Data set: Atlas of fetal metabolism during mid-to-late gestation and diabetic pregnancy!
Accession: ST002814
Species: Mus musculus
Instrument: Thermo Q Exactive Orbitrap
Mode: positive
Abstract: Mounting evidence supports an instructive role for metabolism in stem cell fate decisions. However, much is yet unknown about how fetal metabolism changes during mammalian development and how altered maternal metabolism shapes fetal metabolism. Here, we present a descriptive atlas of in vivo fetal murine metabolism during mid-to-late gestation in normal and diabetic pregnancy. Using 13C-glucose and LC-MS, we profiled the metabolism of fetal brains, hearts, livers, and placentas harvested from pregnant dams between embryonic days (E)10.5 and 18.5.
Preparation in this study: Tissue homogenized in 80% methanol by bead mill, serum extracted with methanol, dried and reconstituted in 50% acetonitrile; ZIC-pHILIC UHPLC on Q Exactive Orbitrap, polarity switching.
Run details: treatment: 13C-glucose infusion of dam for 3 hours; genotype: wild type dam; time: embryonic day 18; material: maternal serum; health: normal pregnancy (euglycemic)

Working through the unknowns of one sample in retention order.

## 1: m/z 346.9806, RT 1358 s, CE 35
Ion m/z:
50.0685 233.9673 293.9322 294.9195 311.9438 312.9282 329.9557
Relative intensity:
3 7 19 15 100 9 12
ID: Likely inorganic or metal-containing ion. (p = 0.80)

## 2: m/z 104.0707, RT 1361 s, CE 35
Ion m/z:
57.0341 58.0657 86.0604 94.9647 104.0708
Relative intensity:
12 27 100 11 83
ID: Tentatively 3-aminoisobutanoic acid, CC(CN)C(=O)O (C4H9NO2, [M+H]+). (p = 0.62).
Peak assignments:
57.0341 = C3H5O+ (loss of CH5NO)
58.0657 = C3H8N+ (loss of CH2O2)
86.0604 = C4H8NO+ (loss of H2O)
104.0708 = C4H10NO2+ (precursor)
Possible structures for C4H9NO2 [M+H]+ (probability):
62% 3-aminoisobutanoic acid, CC(CN)C(=O)O
38% other

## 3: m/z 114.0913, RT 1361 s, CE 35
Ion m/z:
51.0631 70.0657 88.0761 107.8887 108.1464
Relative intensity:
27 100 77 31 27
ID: Likely formula C6H11NO ([M+H]+, ion C6H12NO+). (p = 0.72).
Peak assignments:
70.0657 = C4H8N+ (loss of C2H4O)
88.0761 = C4H10NO+ (loss of C2H2)
Possible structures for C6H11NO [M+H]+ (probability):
26% 2,4,5-trimethyl-2,5-dihydro-1,3-oxazole, CC1=NC(C)OC1C
74% other

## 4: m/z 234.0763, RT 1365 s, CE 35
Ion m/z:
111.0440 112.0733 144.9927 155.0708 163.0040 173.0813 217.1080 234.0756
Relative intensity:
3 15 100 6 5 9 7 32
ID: Tentatively C[N+](C)(CCO)CCCS(=O)(=O)[O-] (C7H17NO4S, [M+Na]+). (p = 0.59).
Peak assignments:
112.0733 = C4H11NNaO+ (loss of C3H6O3S)
144.9927 = C3H6NaO3S+ (loss of C4H11NO)
163.0040 = C3H8NaO4S+ (loss of C4H9N)
234.0756 = C7H17NNaO4S+ (precursor)
Possible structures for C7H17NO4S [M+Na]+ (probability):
59% C[N+](C)(CCO)CCCS(=O)(=O)[O-]
41% other

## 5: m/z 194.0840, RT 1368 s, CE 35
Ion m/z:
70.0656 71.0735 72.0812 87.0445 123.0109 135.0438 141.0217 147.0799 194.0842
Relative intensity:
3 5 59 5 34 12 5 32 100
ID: Best ion formula, uncertain: C7H16NO3S+. (p = 0.77).
Peak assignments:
70.0656 = C4H8N+ (loss of C3H8O3S)
72.0812 = C4H10N+ (loss of C3H6O3S)
87.0445 = C4H7O2+ (loss of C3H9NOS)
123.0109 = C3H7O3S+ (loss of C4H9N)
194.0842 = C7H16NO3S+ (precursor)

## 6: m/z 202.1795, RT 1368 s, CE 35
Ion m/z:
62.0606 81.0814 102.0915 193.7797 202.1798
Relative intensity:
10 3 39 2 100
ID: [M+H]+ of C11H23NO2, probably 4-Hydroxy-1-(2-hydroxyethyl)-2,2,6,6-tetramethylpiperidine, CC1(C)CC(O)CC(C)(C)N1CCO. (p = 0.77).
Peak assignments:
62.0606 = C2H8NO+ (loss of C9H16O)
102.0915 = C5H12NO+ (loss of C6H12O)
202.1798 = C11H24NO2+ (precursor)
Possible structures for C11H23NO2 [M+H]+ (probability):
77% 4-Hydroxy-1-(2-hydroxyethyl)-2,2,6,6-tetramethylpiperidine, CC1(C)CC(O)CC(C)(C)N1CCO
23% other

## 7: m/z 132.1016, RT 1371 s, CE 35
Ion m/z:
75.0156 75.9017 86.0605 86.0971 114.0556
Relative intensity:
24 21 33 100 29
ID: Likely formula C6H13NO2 ([M+H]+, ion C6H14NO2+). (p = 0.79).
Peak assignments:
86.0605 = C4H8NO+ (loss of C2H6O)
86.0971 = C5H12N+ (loss of CH2O2)
Possible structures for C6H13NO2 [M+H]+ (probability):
27% Isoleucine, CCC(C)C(N)C(=O)O
4% Leucine, CC(C)CC(N)C(=O)O
3% 2-(propylamino)propanoic acid, CCCNC(C)C(=O)O
66% other

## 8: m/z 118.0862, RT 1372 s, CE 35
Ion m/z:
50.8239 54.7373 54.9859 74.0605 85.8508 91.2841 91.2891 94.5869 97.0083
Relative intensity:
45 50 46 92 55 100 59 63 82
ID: Best ion formula, uncertain: C5H12NO2+. Some main peaks are unassigned, so the spectrum may be mixed.

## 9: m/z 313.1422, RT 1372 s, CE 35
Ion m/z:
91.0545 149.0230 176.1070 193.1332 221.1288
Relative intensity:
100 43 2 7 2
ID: Likely Benzyl butyl phthalate, CCCCOC(=O)c1ccccc1C(=O)OCc1ccccc1 or a close isomer (C19H20O4, [M+H]+). (p = 0.86).
Peak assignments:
91.0545 = C7H7+
149.0230 = C8H5O3+ (loss of C11H16O)
Possible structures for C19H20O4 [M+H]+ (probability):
86% Benzyl butyl phthalate, CCCCOC(=O)c1ccccc1C(=O)OCc1ccccc1
14% other

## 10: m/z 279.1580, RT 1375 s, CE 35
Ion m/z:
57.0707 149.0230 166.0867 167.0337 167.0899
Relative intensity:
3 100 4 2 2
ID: Tentatively MEHP, CCCCC(CC)COC(=O)c1ccccc1C(=O)O (C16H22O4, [M+H]+). Class: Benzene and substituted derivatives. (p = 0.64).
Peak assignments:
149.0230 = C8H5O3+ (loss of C8H18O)
Possible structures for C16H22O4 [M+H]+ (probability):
64% MEHP, CCCCC(CC)COC(=O)c1ccccc1C(=O)O
4% Octyl hydrogen phthalate, CCCCCCCCOC(=O)c1ccccc1C(=O)O
32% other

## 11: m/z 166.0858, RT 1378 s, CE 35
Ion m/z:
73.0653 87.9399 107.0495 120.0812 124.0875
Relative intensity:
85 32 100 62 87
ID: Likely formula C9H11NO2 ([M+H]+, ion C9H12NO2+). (p = 0.77) The spectrum may be mixed.
Peak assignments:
73.0653 = C4H9O+ (loss of C5H3NO)
107.0495 = C7H7O+ (loss of C2H5NO)
120.0812 = C8H10N+ (loss of CH2O2)
Possible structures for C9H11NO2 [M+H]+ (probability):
27% Phenylalanine, NC(Cc1ccccc1)C(=O)O
5% N-(3-acetylcyclopenta-2,4-dien-1-yl)acetamide, CC(=O)NC1C=CC(C(C)=O)=C1
68% other

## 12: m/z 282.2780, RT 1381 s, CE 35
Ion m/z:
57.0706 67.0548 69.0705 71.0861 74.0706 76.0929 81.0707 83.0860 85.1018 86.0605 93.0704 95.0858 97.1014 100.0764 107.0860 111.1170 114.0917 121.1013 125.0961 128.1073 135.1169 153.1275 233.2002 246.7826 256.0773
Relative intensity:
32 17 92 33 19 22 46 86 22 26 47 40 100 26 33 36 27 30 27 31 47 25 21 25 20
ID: Likely formula C18H35NO ([M+H]+, ion C18H36NO+). (p = 0.71).
Peak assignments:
57.0706 = C4H9+
67.0548 = C5H7+
69.0705 = C5H9+
71.0861 = C5H11+
81.0707 = C6H9+
83.0860 = C6H11+ (loss of C12H25NO)
85.1018 = C6H13+ (loss of C12H23NO)
86.0605 = C4H8NO+ (loss of C14H28)
93.0704 = C7H9+ (loss of C11H27NO)
95.0858 = C7H11+ (loss of C11H25NO)
97.1014 = C7H13+ (loss of C11H23NO)
100.0764 = C5H10NO+ (loss of C13H26)
107.0860 = C8H11+ (loss of C10H25NO)
111.1170 = C8H15+ (loss of C10H21NO)
114.0917 = C6H12NO+ (loss of C12H24)
121.1013 = C9H13+ (loss of C9H23NO)
125.0961 = C8H13O+ (loss of C10H23N)
128.1073 = C7H14NO+ (loss of C11H22)
135.1169 = C10H15+ (loss of C8H21NO)
153.1275 = C10H17O+ (loss of C8H19N)

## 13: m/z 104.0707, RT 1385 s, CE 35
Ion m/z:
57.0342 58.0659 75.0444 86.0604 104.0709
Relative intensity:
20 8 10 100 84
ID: Tentatively 3-aminoisobutanoic acid, CC(CN)C(=O)O (C4H9NO2, [M+H]+). (p = 0.62).
Peak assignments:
57.0342 = C3H5O+ (loss of CH5NO)
58.0659 = C3H8N+ (loss of CH2O2)
75.0444 = C3H7O2+ (loss of CH3N)
86.0604 = C4H8NO+ (loss of H2O)
104.0709 = C4H10NO2+ (precursor)
Possible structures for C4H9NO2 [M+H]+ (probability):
62% 3-aminoisobutanoic acid, CC(CN)C(=O)O
38% other

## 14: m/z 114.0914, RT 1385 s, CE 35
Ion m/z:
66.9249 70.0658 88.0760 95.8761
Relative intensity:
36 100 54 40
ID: Best ion formula, uncertain: C6H12NO+. (p = 0.68).
Peak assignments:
70.0658 = C4H8N+ (loss of C2H4O)
88.0760 = C4H10NO+ (loss of C2H2)

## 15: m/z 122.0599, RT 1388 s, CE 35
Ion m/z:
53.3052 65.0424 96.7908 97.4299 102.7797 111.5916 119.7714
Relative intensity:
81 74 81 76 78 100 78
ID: Best ion formula, uncertain: C7H8NO+. This scan alone may not settle the call. Some main peaks are unassigned, so the spectrum may be mixed.
